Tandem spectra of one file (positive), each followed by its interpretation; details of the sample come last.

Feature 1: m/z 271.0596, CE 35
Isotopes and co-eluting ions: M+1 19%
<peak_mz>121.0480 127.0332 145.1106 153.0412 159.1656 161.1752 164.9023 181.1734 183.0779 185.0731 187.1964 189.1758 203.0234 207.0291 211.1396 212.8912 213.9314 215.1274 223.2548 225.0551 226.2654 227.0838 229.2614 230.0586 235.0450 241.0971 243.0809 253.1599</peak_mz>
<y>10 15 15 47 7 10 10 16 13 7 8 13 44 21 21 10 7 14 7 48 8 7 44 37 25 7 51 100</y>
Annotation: Ion formula probably C15H11O5+. Some main peaks are unassigned, so the spectrum may be mixed. RT 5.2 min.

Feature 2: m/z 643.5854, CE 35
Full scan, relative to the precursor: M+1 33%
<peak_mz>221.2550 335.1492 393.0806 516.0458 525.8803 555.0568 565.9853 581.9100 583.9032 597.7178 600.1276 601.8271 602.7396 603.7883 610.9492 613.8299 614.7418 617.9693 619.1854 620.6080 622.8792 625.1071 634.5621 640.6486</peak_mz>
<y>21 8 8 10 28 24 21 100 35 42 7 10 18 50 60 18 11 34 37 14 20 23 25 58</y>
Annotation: Reads as inorganic or metal-containing ion. RT 5.2 min.

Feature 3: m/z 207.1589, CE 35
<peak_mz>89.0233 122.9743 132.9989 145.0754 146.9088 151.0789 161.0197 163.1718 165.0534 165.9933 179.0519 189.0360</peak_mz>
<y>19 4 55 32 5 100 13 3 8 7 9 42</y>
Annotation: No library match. Formula: undetermined. RT 6.4 min.

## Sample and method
Listed for the study as a whole: Petroselinum crispum, blank sample
MS platform: LTQ-FT (Thermo Fisher Scientific)
Sample: cultivar: Paramount; treatment: cultivation shelf grown; tissue: root; organism: Petroselinum crispum
Data set: LC-MS analysis of parsley
